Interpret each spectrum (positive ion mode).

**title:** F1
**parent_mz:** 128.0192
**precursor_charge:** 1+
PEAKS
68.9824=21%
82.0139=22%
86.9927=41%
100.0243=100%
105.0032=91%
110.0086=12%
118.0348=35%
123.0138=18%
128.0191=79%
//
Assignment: Probably not a sample metabolite as such: magnesium adduct ion, MgC3H6NO3+. (p = 0.73). It comes off at 0.2 min.

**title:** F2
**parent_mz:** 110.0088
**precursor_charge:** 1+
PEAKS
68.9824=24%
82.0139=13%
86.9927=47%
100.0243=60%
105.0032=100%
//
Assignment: Probably not a sample metabolite as such: magnesium adduct ion, MgC3H4NO2+. (p = 0.97). It comes off at 0.2 min.

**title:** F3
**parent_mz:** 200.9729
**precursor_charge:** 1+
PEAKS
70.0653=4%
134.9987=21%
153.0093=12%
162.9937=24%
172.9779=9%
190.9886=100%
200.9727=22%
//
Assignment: Probably not a sample metabolite as such: calcium adduct ion, CaC8H3NO3+. (p = 0.93). It comes off at 0.3 min.

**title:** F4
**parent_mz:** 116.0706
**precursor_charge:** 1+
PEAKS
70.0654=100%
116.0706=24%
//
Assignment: [M+H]+ of C5H9NO2; a weak lead is Proline, O=C(O)C1CCCN1 or something close to it. Class: Carboxylic acids and derivatives. (p = 0.62). It comes off at 0.3 min.
Peak assignments: 70.0654 C4H8N+ loss of CH2O2; 116.0706 C5H10NO2+ precursor
Ranked candidates for C5H9NO2 [M+H]+: Proline, O=C(O)C1CCCN1: 46%; not listed: 54%

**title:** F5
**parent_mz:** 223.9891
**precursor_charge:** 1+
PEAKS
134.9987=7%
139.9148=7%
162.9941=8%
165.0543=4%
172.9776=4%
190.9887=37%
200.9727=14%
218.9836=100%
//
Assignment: Reads as metal adduct ion. (p = 0.58). It comes off at 0.3 min.

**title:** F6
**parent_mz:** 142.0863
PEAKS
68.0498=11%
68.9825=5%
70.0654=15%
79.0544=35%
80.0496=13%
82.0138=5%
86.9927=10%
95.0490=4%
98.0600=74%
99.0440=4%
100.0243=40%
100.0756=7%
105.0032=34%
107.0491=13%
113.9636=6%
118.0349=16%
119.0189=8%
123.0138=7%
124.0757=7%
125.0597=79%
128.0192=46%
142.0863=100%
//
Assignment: Ion formula probably C7H12NO2+. (p = 0.85). It comes off at 0.3 min.
Peak assignments: 68.0498 C4H6N+ loss of C3H6O2; 70.0654 C4H8N+ loss of C3H4O2; 79.0544 C6H7+ loss of CH5NO2; 80.0496 C5H6N+ loss of C2H6O2; 95.0490 C6H7O+ loss of CH5NO; 98.0600 C5H8NO+ loss of C2H4O; 99.0440 C5H7O2+ loss of C2H5N; 100.0756 C5H10NO+ loss of C2H2O; 107.0491 C7H7O+ loss of H2O + NH3; 124.0757 C7H10NO+ loss of H2O; 125.0597 C7H9O2+ loss of NH3; 142.0863 C7H12NO2+ precursor

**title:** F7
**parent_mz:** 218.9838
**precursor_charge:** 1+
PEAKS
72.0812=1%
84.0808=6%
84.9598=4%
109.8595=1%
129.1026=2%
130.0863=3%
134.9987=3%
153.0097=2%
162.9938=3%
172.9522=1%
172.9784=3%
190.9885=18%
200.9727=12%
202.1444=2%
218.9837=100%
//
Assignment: Reads as inorganic or metal-containing ion. This scan alone may not settle the call. (p = 0.78). It comes off at 0.3 min.

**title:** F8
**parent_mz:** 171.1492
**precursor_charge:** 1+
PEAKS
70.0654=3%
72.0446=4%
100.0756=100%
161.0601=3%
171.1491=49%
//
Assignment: C9H19N2O+; most likely C9H18N2O as [M+H]+. No structure assigned. (p = 0.71). It comes off at 0.3 min.
Peak assignments: 100.0756 C5H10NO+ loss of C4H9N; 171.1491 C9H19N2O+ precursor
Ranked candidates for C9H18N2O [M+H]+: N-(3-pyrrolidin-1-ylpropyl)acetamide, CC(=O)NCCCN1CCCC1 (in silico): 11%; not listed: 89%

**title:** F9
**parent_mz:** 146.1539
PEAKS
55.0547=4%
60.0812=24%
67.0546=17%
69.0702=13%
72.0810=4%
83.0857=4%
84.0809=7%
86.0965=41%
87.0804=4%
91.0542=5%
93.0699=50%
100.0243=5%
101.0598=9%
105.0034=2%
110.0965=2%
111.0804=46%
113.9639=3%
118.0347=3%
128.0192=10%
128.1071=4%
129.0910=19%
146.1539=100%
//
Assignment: Ion formula probably C8H20NO+. It comes off at 0.3 min.

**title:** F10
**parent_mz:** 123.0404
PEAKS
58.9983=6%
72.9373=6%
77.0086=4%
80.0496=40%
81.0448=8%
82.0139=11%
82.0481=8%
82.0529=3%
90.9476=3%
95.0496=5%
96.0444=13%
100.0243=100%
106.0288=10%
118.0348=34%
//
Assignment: Probably not a sample metabolite as such: magnesium adduct ion, MgC4H7N2O+. (p = 0.89). It comes off at 0.3 min.

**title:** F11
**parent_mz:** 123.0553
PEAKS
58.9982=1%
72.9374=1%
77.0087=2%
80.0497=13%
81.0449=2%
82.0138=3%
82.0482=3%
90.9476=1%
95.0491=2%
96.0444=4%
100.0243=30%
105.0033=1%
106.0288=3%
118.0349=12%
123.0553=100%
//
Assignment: Ion formula probably C6H7N2O+. It comes off at 0.4 min.

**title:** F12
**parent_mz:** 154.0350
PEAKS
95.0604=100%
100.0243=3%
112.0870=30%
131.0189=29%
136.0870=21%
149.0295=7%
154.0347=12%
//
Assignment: No confident match or formula. It comes off at 0.4 min.

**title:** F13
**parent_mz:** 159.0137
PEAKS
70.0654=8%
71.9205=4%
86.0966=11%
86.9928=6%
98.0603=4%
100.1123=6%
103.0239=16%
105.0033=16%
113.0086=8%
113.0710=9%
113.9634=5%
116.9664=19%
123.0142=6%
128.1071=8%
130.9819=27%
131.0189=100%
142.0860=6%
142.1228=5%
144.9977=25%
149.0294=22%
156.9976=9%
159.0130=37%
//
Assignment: Neutral losses: CO to 131.0189, C2H4 to 130.9819, C3H6 to 116.9664. It comes off at 0.4 min.

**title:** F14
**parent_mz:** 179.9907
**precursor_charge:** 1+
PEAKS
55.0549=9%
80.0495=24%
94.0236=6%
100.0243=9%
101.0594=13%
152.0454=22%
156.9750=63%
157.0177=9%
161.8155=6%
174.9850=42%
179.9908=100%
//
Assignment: Neutral losses: HPO3 to 100.0243. It comes off at 0.4 min.

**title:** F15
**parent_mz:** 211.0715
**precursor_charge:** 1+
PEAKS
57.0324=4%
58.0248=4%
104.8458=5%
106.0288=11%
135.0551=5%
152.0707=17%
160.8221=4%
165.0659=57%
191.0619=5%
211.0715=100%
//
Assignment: [M+H]+ of C9H10N2O4; best candidate, uncertain: 2-hydroxy-3-(pyridine-3-carbonylamino)propanoic acid, O=C(NCC(O)C(=O)O)c1cccnc1. Class: Pyridines and derivatives. (p = 0.64). It comes off at 0.4 min.
Peak assignments: 106.0288 C6H4NO+; 135.0551 C7H7N2O+ loss of C2H4O3; 152.0707 C8H10NO2+ loss of CHNO2; 165.0659 C8H9N2O2+ loss of CH2O2; 211.0715 C9H11N2O4+ precursor
Ranked candidates for C9H10N2O4 [M+H]+: 2-hydroxy-3-(pyridine-3-carbonylamino)propanoic acid, O=C(NCC(O)C(=O)O)c1cccnc1: 64%; not listed: 36%

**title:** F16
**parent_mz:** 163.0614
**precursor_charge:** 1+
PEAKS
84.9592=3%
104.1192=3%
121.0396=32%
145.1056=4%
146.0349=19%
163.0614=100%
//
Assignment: C7H7N4O+; most likely C7H6N4O as [M+H]+. No structure assigned. This scan alone may not settle the call. (p = 0.90). It comes off at 0.4 min.
Peak assignments: 121.0396 C6H5N2O+ loss of CH2N2; 146.0349 C7H4N3O+ loss of NH3; 163.0614 C7H7N4O+ precursor
Ranked candidates for C7H6N4O [M+H]+: 2-amino-4aH-pyrido[2,3-d]pyrimidin-4-one, NC1=NC(=O)C2C=CC=NC2=N1: 13%; 2-amino-5-methylpyrrolo[2,3-d]pyrimidin-4-one, CC1=C2C(=O)N=C(N)N=C2N=C1: 7%; 2-amino-4aH-pyrido[3,4-d]pyrimidin-4-one, NC1=NC(=O)C2C=CN=CC2=N1: 6%; 2-amino-3H-pyrido[4,3-d]pyrimidin-4-one, Nc1nc2ccncc2c(=O)[nH]1: 3%; not listed: 71%

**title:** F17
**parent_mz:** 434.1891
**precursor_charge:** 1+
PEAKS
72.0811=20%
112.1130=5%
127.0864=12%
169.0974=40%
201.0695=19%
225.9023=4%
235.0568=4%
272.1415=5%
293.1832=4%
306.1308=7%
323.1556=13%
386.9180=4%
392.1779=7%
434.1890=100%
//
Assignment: Ion formula probably C17H32N5O4S2+. (p = 0.64). It comes off at 0.4 min.
Peak assignments: 72.0811 C4H10N+; 112.1130 C7H14N+; 127.0864 C6H11N2O+; 169.0974 C8H13N2O2+; 293.1832 C12H29N4S2+; 306.1308 C12H24N3O2S2+; 392.1779 C15H30N5O3S2+ loss of C2H2O; 434.1890 C17H32N5O4S2+ precursor

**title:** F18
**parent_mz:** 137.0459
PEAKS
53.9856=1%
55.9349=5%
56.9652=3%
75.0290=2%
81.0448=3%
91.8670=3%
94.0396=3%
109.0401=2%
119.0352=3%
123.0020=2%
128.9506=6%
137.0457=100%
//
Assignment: C5H5N4O+; most likely C5H4N4O as [M+H]+. No structure assigned. It comes off at 0.4 min.

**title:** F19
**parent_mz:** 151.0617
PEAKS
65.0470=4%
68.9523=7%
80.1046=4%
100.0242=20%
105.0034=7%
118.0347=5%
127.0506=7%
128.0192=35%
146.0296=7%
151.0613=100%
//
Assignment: Ion formula probably C6H7N4O+. This scan alone may not settle the call. It comes off at 0.5 min.

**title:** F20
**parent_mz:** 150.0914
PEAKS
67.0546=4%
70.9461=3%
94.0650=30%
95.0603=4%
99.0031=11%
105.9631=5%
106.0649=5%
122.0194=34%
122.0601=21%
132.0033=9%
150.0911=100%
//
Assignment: Ion formula probably C9H12NO+. It comes off at 0.5 min.

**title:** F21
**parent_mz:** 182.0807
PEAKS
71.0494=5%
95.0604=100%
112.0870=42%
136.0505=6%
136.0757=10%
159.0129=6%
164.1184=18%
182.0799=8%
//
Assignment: Small ions: 136.0757 C8H10NO+, 112.0870 C5H10N3+. It comes off at 0.5 min.

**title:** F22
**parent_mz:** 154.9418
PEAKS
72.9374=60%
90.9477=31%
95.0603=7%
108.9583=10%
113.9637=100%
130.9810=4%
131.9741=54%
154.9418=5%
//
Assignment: Reads as inorganic or metal-containing ion. (p = 0.80). It comes off at 0.5 min.

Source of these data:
Source given for the study: environmental samples
Instrument: Q Exactive
Method: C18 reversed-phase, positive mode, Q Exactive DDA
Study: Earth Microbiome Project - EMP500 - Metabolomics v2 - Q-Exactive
